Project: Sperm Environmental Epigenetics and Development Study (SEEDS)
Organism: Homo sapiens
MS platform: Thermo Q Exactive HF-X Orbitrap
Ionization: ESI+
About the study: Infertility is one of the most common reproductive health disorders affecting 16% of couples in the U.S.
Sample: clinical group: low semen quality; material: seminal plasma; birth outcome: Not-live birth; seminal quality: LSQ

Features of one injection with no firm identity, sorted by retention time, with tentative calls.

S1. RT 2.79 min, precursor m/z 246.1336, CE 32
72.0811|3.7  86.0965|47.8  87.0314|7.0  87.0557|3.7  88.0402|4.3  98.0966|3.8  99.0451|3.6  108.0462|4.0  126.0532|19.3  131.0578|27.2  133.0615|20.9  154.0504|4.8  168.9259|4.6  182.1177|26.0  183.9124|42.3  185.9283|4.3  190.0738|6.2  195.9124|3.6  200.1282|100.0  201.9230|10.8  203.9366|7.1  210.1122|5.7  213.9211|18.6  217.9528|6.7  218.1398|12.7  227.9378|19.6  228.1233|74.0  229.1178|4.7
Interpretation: Mass differences fit H2O to 228.1233, CH2O2 to 200.1282. Ranked ion formulas (unconfirmed): C11H20NO5+, score 0.94. If right, neutral C11H19NO5, [M+H]+. Assuming C11H20NO5+: main product ions: 228.1233 C11H18NO4+, 218.1398 C10H20NO4+, 210.1122 C11H16NO3+, 200.1282 C10H18NO3+, 182.1177 C10H16NO2+, 88.0402 C3H6NO2+, 86.0965 C5H12N+. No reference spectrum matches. The spectrum may be mixed.

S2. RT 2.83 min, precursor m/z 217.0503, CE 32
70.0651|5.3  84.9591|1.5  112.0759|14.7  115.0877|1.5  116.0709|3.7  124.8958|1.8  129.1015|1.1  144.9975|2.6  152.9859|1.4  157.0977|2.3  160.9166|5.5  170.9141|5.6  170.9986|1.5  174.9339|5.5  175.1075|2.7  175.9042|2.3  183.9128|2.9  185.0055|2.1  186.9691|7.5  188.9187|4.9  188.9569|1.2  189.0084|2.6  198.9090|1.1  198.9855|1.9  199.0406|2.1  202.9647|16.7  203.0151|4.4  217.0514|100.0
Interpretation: Mass differences fit H2O to 199.0406. By mass alone: 112.0759 C6H10NO+, 70.0651 C4H8N+. Formula: undetermined. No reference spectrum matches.

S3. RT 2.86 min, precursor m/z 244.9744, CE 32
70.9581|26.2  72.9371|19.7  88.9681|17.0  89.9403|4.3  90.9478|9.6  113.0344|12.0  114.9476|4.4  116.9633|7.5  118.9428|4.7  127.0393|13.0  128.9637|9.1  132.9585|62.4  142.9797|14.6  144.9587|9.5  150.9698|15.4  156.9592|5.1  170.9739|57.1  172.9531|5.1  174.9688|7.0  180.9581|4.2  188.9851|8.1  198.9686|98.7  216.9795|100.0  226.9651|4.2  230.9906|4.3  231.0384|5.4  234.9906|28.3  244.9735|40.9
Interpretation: Likely inorganic or metal-containing ion.

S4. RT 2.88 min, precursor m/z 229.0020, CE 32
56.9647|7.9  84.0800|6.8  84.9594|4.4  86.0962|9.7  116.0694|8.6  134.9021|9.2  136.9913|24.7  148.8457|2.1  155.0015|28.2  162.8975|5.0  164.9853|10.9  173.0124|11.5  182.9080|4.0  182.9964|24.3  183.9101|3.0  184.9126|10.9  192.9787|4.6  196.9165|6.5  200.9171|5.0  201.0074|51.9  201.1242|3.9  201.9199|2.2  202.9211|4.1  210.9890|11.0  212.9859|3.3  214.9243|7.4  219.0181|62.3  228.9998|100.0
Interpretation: Likely inorganic or metal-containing ion. This scan alone may not settle the call.

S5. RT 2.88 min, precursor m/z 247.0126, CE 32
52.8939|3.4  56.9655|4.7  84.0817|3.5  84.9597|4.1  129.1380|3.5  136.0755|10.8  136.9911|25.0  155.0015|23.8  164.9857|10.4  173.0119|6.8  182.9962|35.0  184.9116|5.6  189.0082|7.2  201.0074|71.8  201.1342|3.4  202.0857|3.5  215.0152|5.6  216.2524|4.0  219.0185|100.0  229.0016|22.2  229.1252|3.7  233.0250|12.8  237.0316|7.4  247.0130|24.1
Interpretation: Mass differences fit H2O to 229.0016, CO to 219.0185, CH2O2 to 201.0074, CH2O2 + H2O to 182.9962. Formula: undetermined. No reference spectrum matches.

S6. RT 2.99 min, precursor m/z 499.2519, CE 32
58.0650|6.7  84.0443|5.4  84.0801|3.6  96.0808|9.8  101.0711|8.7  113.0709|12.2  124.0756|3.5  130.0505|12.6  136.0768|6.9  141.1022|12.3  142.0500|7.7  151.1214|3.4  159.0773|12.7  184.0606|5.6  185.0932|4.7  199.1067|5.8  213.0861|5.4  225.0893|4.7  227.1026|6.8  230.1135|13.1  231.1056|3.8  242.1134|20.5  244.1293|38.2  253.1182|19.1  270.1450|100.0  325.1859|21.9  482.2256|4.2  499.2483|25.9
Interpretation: By mass alone: 142.0500 C6H8NO3+, 141.1022 C7H13N2O+, 130.0505 C5H8NO3+, 113.0709 C5H9N2O+, 101.0711 C4H9N2O+, 96.0808 C6H10N+, 84.0443 C4H6NO+, 58.0650 C3H8N+. Ranked ion formulas (unconfirmed): C21H35N6O8+, score 0.42. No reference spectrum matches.

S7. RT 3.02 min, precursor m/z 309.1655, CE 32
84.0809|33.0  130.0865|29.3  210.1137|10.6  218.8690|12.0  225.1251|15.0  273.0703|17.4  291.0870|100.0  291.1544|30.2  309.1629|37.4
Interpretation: The ion is C12H25N2O7+. This scan alone may not settle the call. The spectrum may be mixed.

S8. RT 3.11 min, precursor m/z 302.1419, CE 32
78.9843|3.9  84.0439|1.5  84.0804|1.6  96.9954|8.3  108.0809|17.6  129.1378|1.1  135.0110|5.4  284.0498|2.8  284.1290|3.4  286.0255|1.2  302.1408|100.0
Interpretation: Ranked ion formulas (unconfirmed): C14H24NO4S+, score 0.76. If right, neutral C14H23NO4S, [M+H]+. Assuming C14H24NO4S+: main product ions: 135.0110 C4H7O3S+, 108.0809 C7H10N+, 96.9954 CH5O3S+, 84.0804 C5H10N+, 84.0439 C4H6NO+, 78.9843 CH3O2S+. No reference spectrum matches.

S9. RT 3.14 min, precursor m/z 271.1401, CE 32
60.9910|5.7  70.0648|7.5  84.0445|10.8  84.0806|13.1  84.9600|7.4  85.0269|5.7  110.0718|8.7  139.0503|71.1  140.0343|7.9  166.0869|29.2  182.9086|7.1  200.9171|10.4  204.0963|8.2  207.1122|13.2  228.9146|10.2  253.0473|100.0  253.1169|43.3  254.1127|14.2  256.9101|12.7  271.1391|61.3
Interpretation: The ion is C11H19N4O4+. This scan alone may not settle the call. The spectrum may be mixed.

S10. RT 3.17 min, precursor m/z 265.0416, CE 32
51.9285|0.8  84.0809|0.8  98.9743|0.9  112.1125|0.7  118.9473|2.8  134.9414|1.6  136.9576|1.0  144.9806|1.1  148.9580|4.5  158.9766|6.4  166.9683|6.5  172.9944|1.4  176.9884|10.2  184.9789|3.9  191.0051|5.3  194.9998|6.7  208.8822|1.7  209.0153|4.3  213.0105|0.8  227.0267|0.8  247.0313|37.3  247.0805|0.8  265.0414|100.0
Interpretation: Likely metal adduct ion. The spectrum may be mixed.

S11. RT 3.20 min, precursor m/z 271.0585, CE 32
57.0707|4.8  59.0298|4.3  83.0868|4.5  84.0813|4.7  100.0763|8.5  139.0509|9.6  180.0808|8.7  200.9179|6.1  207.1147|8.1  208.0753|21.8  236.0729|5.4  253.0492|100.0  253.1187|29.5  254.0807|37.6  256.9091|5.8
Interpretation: Mass differences fit H2O to 253.0492. By mass alone: 100.0763 C5H10NO+. Formula: undetermined. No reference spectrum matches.

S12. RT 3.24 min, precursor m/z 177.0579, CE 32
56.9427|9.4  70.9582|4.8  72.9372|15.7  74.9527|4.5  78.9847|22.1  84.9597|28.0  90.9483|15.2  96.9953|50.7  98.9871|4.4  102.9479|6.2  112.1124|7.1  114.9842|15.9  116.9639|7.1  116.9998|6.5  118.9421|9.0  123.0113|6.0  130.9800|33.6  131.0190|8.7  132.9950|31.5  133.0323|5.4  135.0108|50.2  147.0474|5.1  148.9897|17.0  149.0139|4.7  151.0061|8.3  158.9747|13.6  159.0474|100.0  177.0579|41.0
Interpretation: Best ion formula, uncertain: C7H13O3S+. This scan alone may not settle the call. The spectrum may be mixed.
Annotated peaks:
- m/z 78.9847 CH3O2S+ (C6H10O lost)
- m/z 96.9953 CH5O3S+ (C6H8 lost)
- m/z 114.9842 C4H3O2S+ (C3H10O lost)
- m/z 116.9998 C4H5O2S+ (C3H8O lost)
- m/z 123.0113 C3H7O3S+ (C4H6 lost)
- m/z 132.9950 C4H5O3S+ (C3H8 lost)
- m/z 133.0323 C5H9O2S+ (C2H4O lost)
- m/z 135.0108 C4H7O3S+ (C3H6 lost)
- m/z 147.0474 C6H11O2S+ (CH2O lost)
- m/z 159.0474 C7H11O2S+ (H2O lost)
- m/z 177.0579 C7H13O3S+ (precursor)

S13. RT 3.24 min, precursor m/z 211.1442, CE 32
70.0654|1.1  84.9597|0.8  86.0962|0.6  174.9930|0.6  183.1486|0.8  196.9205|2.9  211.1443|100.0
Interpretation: The ion is C11H19N2O2+.

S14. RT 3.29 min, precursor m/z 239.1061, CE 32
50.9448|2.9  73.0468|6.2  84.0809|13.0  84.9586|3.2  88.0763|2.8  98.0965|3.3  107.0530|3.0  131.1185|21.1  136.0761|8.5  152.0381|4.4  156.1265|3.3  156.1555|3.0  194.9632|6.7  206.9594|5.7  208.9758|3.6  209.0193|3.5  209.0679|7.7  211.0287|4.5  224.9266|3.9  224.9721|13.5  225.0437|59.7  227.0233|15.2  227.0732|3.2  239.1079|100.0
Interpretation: By mass alone: 131.1185 C6H15N2O+, 98.0965 C6H12N+, 84.0809 C5H10N+. Formula: undetermined. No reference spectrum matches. The spectrum may be mixed.

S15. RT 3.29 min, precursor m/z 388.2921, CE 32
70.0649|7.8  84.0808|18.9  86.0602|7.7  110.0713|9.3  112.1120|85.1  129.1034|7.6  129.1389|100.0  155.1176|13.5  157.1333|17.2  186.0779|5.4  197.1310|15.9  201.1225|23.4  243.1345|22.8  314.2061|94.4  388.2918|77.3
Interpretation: Best ion formula, uncertain: C18H38N5O4+. The call may need more than this one scan.
Annotated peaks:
- m/z 70.0649 C4H8N+
- m/z 84.0808 C5H10N+
- m/z 86.0602 C4H8NO+
- m/z 110.0713 C5H8N3+
- m/z 112.1120 C7H14N+
- m/z 129.1034 C6H13N2O+
- m/z 129.1389 C7H17N2+
- m/z 155.1176 C8H15N2O+
- m/z 157.1333 C8H17N2O+
- m/z 243.1345 C11H19N2O4+ (C7H19N3 lost)
- m/z 388.2918 C18H38N5O4+ (precursor)
